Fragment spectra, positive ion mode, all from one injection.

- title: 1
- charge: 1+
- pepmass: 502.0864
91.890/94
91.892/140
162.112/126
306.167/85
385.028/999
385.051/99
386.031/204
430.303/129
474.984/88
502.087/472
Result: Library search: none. Formula: undetermined. Fragments with one fitting formula: 162.112 C7H16NO3+. Eluted at 235 s.

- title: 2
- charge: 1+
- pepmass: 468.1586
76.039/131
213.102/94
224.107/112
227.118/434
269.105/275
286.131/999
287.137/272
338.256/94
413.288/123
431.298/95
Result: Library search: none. Formula: undetermined. Fragments with one fitting formula: 76.039 C2H6NO2+. Eluted at 233 s.

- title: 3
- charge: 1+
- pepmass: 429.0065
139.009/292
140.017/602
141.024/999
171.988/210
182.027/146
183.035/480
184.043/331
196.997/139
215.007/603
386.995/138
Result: Possibly a dimer of the ion at 215.007. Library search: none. Formula: undetermined. Neutral losses: C2H2O to 386.995. Eluted at 215 s.

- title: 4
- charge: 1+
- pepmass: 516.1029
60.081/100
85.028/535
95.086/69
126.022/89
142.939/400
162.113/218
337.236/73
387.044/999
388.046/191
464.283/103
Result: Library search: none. Formula: undetermined. Fragments with one fitting formula: 162.113 C7H16NO3+, 85.028 C4H5O2+, 60.081 C3H10N+. Possible markers: 85.028 (the acylcarnitine marker). Eluted at 242 s.

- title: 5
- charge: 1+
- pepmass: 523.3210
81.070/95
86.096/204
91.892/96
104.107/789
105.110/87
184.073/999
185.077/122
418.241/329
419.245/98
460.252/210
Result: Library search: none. Formula: undetermined. Fragments with one fitting formula: 104.107 C5H14NO+, 86.096 C5H12N+, 81.070 C6H9+. Possible markers: 104.107 (choline). Eluted at 328 s.

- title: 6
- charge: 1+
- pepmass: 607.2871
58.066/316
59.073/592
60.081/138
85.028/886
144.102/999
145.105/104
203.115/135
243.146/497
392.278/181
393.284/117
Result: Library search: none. Formula: undetermined. Fragments with one fitting formula: 144.102 C7H14NO2+, 85.028 C4H5O2+, 58.066 C3H8N+. Possible markers: 85.028 (the acylcarnitine marker). Eluted at 274 s.

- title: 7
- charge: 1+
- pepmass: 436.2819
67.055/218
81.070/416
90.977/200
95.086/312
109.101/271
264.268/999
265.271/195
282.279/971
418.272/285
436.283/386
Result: Probably LPE O-16:2, C21H42NO6P, as [M+H]+. Eluted at 304 s.

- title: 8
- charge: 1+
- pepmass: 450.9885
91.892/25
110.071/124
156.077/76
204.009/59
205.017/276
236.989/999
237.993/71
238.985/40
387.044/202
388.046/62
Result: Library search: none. Formula: undetermined. Fragments with one fitting formula: 156.077 C6H10N3O2+, 110.071 C5H8N3+. Eluted at 214 s.

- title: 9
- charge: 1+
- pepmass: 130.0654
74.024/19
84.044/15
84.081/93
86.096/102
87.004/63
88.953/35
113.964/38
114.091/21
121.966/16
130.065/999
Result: Ion formula probably C9H8N+. May be an in-source fragment. Eluted at 214 s.

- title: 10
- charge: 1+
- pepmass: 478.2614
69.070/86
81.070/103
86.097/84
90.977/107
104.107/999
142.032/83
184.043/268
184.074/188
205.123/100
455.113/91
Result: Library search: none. Formula: undetermined. Fragments with one fitting formula: 104.107 C5H14NO+, 81.070 C6H9+, 69.070 C5H9+. Possible markers: 104.107 (choline). Eluted at 302 s.

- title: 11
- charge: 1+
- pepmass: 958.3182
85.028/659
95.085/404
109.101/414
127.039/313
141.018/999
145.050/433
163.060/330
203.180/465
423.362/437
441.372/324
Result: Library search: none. Formula: undetermined. Fragments with one fitting formula: 145.050 C6H9O4+, 141.018 C6H5O4+, 85.028 C4H5O2+. Eluted at 251 s.

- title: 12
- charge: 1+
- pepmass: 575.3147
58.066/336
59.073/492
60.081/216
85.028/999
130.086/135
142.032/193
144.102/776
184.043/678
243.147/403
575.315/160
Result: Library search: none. Tentative formulas, best first: C31H47N2O6S+ 0.56. Fragments with one fitting formula: 144.102 C7H14NO2+, 85.028 C4H5O2+, 58.066 C3H8N+. Possible markers: 85.028 (the acylcarnitine marker). Eluted at 268 s.

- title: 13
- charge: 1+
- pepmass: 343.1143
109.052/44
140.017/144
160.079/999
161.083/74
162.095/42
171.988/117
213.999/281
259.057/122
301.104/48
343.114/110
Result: Ion formula probably C15H23N2O3S2+. Eluted at 208 s.

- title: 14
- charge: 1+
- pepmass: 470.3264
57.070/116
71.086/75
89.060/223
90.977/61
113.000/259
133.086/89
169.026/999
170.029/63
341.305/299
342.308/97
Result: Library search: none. Formula: undetermined. Fragments with one fitting formula: 133.086 C6H13O3+, 89.060 C4H9O2+, 57.070 C4H9+. Possible markers: 89.060 (polyethylene glycol unit). Eluted at 366 s.

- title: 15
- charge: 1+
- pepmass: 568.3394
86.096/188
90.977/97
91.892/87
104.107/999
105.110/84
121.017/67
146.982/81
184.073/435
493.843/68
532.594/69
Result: Ion formula probably C28H52NNaO7P+. Likely class: Glycerophospholipids. Eluted at 309 s.

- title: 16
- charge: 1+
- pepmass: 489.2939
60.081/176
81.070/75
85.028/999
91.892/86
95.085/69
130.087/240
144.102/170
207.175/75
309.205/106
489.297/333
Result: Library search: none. Formula: undetermined. Fragments with one fitting formula: 130.087 C6H12NO2+, 85.028 C4H5O2+, 60.081 C3H10N+. Possible markers: 85.028 (the acylcarnitine marker). Eluted at 224 s.

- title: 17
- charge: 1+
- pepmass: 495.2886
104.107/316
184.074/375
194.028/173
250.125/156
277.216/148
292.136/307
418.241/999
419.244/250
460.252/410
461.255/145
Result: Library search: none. Tentative formulas, best first: C26H43N2O5S+ 0.51. Neutral losses: H2O + NH3 to 460.252. Fragments with one fitting formula: 104.107 C5H14NO+. Possible markers: 104.107 (choline). Eluted at 328 s.

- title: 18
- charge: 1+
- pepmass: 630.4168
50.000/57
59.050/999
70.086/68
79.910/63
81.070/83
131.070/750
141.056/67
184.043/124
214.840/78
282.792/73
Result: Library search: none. Formula: undetermined. Fragments with one fitting formula: 131.070 C6H11O3+, 81.070 C6H9+, 59.050 C3H7O+. Eluted at 270 s.

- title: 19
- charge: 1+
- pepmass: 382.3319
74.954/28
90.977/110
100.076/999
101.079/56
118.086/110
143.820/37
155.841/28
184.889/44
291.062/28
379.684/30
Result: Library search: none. Tentative formulas, best first: C23H44NO3+ 0.39. Fragments with one fitting formula: 118.086 C5H12NO2+, 100.076 C5H10NO+. Eluted at 387 s.

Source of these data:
Species: Homo sapiens
Acquired on: Q Exactive
Preparation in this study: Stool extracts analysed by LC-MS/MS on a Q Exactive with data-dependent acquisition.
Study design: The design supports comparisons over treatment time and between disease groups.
Clinical group: Crohn's disease
Material: feces
Time: week 0
Project: Untargeted Metabolomics Samples UCSD
